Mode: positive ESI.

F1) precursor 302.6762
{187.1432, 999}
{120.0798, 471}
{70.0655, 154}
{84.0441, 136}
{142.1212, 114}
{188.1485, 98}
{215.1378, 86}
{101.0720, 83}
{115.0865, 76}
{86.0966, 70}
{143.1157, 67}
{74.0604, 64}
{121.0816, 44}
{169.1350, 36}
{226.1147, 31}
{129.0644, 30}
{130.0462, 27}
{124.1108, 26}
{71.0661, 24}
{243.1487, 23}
By mass alone: 86.0966 C5H12N+, 84.0441 C4H6NO+, 74.0604 C3H8NO+, 70.0655 C4H8N+. Formula: undetermined. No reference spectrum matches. Eluted at 215 s.

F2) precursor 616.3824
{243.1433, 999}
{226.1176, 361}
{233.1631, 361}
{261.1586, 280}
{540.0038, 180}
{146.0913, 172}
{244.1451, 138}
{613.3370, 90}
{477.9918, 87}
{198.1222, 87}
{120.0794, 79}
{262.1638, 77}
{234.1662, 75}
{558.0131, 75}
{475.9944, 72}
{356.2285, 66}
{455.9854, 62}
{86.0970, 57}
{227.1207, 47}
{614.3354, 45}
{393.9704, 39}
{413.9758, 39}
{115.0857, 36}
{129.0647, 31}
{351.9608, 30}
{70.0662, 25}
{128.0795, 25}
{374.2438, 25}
By mass alone: 120.0794 C8H10N+, 86.0970 C5H12N+. Formula: undetermined. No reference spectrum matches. Eluted at 233 s.

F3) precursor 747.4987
{575.5037, 999} C37H67O4+
{576.5071, 385}
{148.9957, 333} C2H7NaO4P+
{747.4957, 315} C41H73NaO8P+ precursor
{621.4862, 303}
{184.0719, 186} C9H12O4+•
{622.4932, 125}
{599.5044, 123}
{577.5077, 102}
{109.0997, 74} C8H13+
{337.2752, 61}
{239.2343, 58} C16H31O+
{467.2545, 53} C25H40O6P+
{745.4782, 53}
{600.5126, 50}
{619.4716, 48}
{95.0859, 48} C7H11+
{123.1155, 47} C9H15+
{264.2379, 40}
{623.4894, 36}
{313.2774, 34}
{263.2344, 32}
{245.2279, 29}
{185.0775, 28}
{133.0980, 25}
{573.4873, 24}
{81.0683, 23}
{639.4995, 23}
[M+Na]+ of C41H73O8P; a weak lead is CCCCCC=CCC=CCCCCCCCC(=O)OCC(COP(=O)(O)OCC)OC(=O)CCCCCCCC=CCC=CCCCCC or something close to it. Eluted at 534 s.
Possible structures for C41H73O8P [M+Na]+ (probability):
- 0.26 CCCCCC=CCC=CCCCCCCCC(=O)OCC(COP(=O)(O)OCC)OC(=O)CCCCCCCC=CCC=CCCCCC
- 0.74 none of these

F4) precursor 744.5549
{575.5034, 999}
{603.5348, 286} C39H71O4+
{576.5075, 260}
{148.9959, 241}
{621.4846, 193}
{599.5058, 173}
{604.5379, 138}
{600.5057, 106} C35H71NO4P+
{263.2377, 90}
{622.4871, 83}
{313.2761, 81}
{337.2752, 74}
{601.5186, 53} C39H69O4+
{123.1154, 53} C9H15+
{95.0851, 50} C7H11+
{239.2354, 49} C16H31O+
{467.2507, 44}
{137.1292, 38}
{109.0995, 38}
{605.5398, 33}
{184.0716, 32}
{561.4871, 30}
{577.5011, 27}
{306.2837, 24}
{267.2685, 24}
{338.2767, 24}
{83.0875, 18}
{602.5228, 17}
Likely formula C41H78NO8P ([M+H]+, ion C41H79NO8P+). Class: Glycerophospholipids. Eluted at 588 s.
Possible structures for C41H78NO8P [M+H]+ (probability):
- 0.26 CCCCCC=CCC=CCCCCCCCC(=O)OCC(COP(=O)(O)OCCN(C)C)OC(=O)CCCCCCCCCCCCCCC
- 0.20 CCCCCC=CCC=CCCCCCCCC(=O)OC(COC(=O)CCCCCCCCCCCCCCC)COP(=O)(O)OCCN(C)C
- 0.04 CCCCC=CCCCCCCCC(=O)OCC(COP(=O)(O)OCCN(C)C)OC(=O)CCCCCCCCCC=CCCCCCCCC
- 0.50 none of these

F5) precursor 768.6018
{260.2365, 999} C18H30N+
{588.5340, 244} C38H70NO3+
{278.2461, 191} C18H32NO+
{261.2386, 180}
{195.0018, 156}
{589.5420, 122} C38H71NO3+•
{570.5294, 122} C39H70O2+•
{750.5909, 102}
{572.5395, 91} C38H70NO2+
{248.2379, 82}
{243.2095, 78} C18H27+
{571.5319, 76}
{231.2081, 75} C17H27+
{558.5220, 74} C37H68NO2+
{262.2510, 57} C18H32N+
{335.2621, 47}
{313.2705, 45} C19H37O3+
{133.0989, 44}
{184.0699, 39}
{279.2524, 39}
{751.5901, 37}
{328.3218, 37}
{629.5486, 36}
{573.5404, 36}
{765.4955, 28}
{232.2100, 27}
{575.4998, 27}
{590.5383, 26}
Tentatively the lipid HexCer 38:3;O3 (C44H81NO9, [M+H]+). Eluted at 637 s.

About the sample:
Source given for the study: food metagenome
MS platform: maXis
Preparation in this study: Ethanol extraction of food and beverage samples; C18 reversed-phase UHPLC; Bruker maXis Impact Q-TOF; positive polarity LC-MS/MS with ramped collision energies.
Extract: ethanol
Method: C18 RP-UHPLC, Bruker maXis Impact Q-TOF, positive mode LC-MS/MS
Material: food and beverage
Study: Global Foodomics dataset 3500
MassIVE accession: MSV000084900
